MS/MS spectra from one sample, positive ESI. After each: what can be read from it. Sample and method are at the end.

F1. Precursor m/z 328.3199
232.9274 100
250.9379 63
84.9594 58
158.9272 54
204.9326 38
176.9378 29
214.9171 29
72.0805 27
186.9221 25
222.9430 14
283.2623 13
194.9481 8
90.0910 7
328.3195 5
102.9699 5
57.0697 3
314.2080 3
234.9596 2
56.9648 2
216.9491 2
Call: Ion formula probably C20H42NO2+. Much of the strong signal is not assigned to this ion. RT 0.8 min.

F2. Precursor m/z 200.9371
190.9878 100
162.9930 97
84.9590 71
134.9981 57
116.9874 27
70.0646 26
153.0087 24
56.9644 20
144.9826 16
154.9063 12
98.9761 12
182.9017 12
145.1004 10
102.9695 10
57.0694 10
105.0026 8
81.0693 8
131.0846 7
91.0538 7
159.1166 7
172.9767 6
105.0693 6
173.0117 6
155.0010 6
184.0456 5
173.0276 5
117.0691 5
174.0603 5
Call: No confident formula. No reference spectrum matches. RT 0.9 min.

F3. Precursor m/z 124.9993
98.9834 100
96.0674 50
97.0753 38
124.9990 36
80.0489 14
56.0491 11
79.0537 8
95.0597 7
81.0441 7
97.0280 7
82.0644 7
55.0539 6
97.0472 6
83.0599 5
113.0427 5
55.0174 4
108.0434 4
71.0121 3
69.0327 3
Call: The ion is C2H6O4P+. May be an in-source fragment. RT 1.1 min.

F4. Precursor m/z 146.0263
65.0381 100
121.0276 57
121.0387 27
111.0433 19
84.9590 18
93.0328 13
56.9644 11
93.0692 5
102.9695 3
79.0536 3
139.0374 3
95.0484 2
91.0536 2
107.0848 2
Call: Ion formula probably C5H8NO2S+. This scan alone may not settle the call. Much of the strong signal is not assigned to this ion. RT 1.5 min.

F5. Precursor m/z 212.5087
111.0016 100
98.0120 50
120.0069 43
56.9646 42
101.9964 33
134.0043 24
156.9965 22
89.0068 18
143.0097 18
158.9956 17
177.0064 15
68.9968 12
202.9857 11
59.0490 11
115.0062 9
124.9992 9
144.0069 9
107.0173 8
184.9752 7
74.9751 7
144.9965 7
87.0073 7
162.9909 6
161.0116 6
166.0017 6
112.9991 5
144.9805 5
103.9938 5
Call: No confident formula. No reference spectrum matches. RT 2.0 min.

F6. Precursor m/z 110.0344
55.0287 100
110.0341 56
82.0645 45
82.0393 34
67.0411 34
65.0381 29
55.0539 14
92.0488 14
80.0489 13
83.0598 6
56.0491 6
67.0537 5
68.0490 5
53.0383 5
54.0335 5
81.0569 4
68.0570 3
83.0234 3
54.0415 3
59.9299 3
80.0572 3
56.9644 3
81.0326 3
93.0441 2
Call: C4H4N3O+; most likely C4H3N3O as [M+H]+. No structure assigned. RT 2.5 min.

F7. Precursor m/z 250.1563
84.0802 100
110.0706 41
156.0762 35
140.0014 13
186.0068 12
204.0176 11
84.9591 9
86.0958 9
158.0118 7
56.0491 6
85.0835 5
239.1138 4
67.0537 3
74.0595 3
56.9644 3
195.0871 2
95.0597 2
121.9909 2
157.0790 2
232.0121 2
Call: Small ions: 110.0706 C5H8N3+, 86.0958 C5H12N+, 84.0802 C5H10N+, 56.0491 C3H6N+. No confident formula. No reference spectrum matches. RT 2.5 min.

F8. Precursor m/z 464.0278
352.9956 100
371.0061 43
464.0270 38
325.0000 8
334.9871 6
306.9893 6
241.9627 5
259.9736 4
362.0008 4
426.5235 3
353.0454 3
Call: No confident formula. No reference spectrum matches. RT 2.5 min.

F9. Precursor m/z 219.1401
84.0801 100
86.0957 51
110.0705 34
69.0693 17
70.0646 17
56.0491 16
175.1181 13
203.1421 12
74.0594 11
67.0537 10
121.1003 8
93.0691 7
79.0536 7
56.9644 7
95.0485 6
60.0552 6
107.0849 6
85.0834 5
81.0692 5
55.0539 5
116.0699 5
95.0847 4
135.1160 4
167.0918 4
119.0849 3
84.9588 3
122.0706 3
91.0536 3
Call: Small ions: 69.0693 C5H9+. No confident formula. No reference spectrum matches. RT 2.9 min.

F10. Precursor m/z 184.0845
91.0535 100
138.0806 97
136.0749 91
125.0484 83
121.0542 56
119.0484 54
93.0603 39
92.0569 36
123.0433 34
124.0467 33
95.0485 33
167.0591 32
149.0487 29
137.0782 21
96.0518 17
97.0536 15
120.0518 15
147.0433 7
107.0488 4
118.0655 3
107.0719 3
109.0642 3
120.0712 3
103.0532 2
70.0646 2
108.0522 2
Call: Small ions: 136.0749 C8H10NO+, 123.0433 C7H7O2+, 91.0535 C7H7+. No confident formula. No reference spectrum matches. RT 3.1 min.

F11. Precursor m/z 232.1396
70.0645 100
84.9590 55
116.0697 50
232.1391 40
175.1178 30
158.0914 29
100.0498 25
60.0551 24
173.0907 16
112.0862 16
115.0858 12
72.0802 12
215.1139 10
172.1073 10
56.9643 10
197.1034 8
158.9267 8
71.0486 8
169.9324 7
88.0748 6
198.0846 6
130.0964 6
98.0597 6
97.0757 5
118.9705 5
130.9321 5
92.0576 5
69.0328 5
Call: Tentatively Gly-Arg, N=C(N)NCCCC(NC(=O)CN)C(=O)O or a related isomer (C8H17N5O3, [M+H]+). RT 3.9 min.
Candidates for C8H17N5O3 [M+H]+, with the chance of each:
  63% Gly-Arg, N=C(N)NCCCC(NC(=O)CN)C(=O)O
  3% Arginylglycine, N=C(N)NCCCC(N)C(=O)NCC(=O)O
  34% something else
Peak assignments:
  m/z 69.0328 C4H5O+
  m/z 70.0645 C4H8N+
  m/z 71.0486 C4H7O+
  m/z 72.0802 C4H10N+
  m/z 88.0748 C4H10NO+
  m/z 97.0757 C5H9N2+
  m/z 98.0597 C5H8NO+
  m/z 100.0498 C3H6N3O+
  m/z 112.0862 C5H10N3+
  m/z 115.0858 C5H11N2O+
  m/z 116.0697 C5H10NO2+
  m/z 130.0964 C5H12N3O+
  m/z 158.0914 C6H12N3O2+ loss of C2H6N2O
  m/z 172.1073 C7H14N3O2+ loss of CH4N2O
  m/z 173.0907 C7H13N2O3+ loss of CH5N3
  m/z 175.1178 C6H15N4O2+ loss of C2H3NO
  m/z 232.1391 precursor

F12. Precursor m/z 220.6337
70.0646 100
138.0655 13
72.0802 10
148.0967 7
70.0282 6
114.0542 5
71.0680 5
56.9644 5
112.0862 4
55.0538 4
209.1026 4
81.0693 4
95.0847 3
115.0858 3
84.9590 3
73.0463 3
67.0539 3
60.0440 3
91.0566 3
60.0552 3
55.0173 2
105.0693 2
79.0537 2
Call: No confident formula. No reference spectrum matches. RT 4.4 min.

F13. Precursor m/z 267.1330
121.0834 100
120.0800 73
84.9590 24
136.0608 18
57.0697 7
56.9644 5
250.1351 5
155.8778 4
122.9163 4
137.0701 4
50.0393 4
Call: Ion formula probably C13H19N2O4+. Much of the strong signal is not assigned to this ion. RT 4.8 min.

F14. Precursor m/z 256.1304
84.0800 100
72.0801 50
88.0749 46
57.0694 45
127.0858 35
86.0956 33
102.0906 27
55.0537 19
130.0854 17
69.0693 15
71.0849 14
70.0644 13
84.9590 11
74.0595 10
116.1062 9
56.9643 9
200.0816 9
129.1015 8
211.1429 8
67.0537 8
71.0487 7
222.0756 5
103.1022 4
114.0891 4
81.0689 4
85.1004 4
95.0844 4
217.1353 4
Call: Small ions: 130.0854 C6H12NO2+, 129.1015 C6H13N2O+, 116.1062 C6H14NO+, 102.0906 C5H12NO+, 88.0749 C4H10NO+, 86.0956 C5H12N+, 84.0800 C5H10N+, 74.0595 C3H8NO+, 72.0801 C4H10N+, 71.0849 C5H11+, 71.0487 C4H7O+, 70.0644 C4H8N+, 69.0693 C5H9+, 67.0537 C5H7+, 57.0694 C4H9+, 55.0537 C4H7+. No confident formula. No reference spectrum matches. RT 5.6 min.

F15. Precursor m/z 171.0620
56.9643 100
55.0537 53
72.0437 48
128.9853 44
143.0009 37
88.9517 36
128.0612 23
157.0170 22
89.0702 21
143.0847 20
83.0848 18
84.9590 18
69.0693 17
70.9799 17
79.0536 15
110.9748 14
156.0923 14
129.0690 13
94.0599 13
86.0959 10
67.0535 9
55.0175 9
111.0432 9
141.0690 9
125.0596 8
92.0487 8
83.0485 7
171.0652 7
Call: Ion formula probably C6H12NaO4+. Much of the strong signal is not assigned to this ion. RT 5.6 min.

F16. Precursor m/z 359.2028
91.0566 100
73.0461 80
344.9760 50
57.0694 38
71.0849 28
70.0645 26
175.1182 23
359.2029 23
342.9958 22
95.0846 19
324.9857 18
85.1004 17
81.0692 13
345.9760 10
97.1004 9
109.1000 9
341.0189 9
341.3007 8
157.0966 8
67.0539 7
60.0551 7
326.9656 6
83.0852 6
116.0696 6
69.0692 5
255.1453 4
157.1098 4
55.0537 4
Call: Small ions: 157.0966 C7H13N2O2+, 116.0696 C5H10NO2+, 109.1000 C8H13+, 97.1004 C7H13+, 95.0846 C7H11+, 85.1004 C6H13+, 83.0852 C6H11+, 81.0692 C6H9+, 71.0849 C5H11+, 70.0645 C4H8N+, 67.0539 C5H7+, 57.0694 C4H9+. No confident formula. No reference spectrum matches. RT 6.3 min.

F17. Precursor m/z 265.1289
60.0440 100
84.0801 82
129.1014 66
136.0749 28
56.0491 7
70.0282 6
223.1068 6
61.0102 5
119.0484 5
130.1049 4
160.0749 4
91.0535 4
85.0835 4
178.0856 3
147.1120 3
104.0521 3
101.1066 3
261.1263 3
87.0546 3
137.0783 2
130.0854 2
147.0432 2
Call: Small ions: 136.0749 C8H10NO+, 129.1014 C6H13N2O+, 84.0801 C5H10N+, 70.0282 C3H4NO+, 60.0440 C2H6NO+, 56.0491 C3H6N+. Tentative formulas, best first: C12H17N4O3+ (85% of fragment height). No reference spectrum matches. RT 6.3 min.

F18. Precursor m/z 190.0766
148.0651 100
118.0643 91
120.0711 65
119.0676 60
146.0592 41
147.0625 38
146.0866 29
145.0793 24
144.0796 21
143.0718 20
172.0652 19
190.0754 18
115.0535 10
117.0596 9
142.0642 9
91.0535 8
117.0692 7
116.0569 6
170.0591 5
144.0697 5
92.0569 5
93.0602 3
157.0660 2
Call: Mass differences fit H2O to 172.0652, C2H2O to 148.0651, CO2 to 146.0866. No confident formula. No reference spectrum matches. RT 6.6 min.

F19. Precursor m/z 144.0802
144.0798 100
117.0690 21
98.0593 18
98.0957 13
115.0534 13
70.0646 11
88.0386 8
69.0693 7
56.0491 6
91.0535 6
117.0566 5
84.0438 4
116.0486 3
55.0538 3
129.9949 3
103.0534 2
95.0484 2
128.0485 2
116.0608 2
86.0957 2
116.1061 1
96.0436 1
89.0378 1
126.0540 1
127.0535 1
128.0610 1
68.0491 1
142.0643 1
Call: The ion is C10H10N+. May be an in-source fragment. RT 6.8 min.

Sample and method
Organism: Homo sapiens
Mass spectrometer: Orbitrap Fusion Lumos
Preparation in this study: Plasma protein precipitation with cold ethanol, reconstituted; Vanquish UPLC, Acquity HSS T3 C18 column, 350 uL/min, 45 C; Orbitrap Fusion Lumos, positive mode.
This injection: material: plasma (NIST RM 8231 suite); group: suite 3 material C; extract: cold ethanol protein precipitation; method: C18 HSS T3, positive mode
Study: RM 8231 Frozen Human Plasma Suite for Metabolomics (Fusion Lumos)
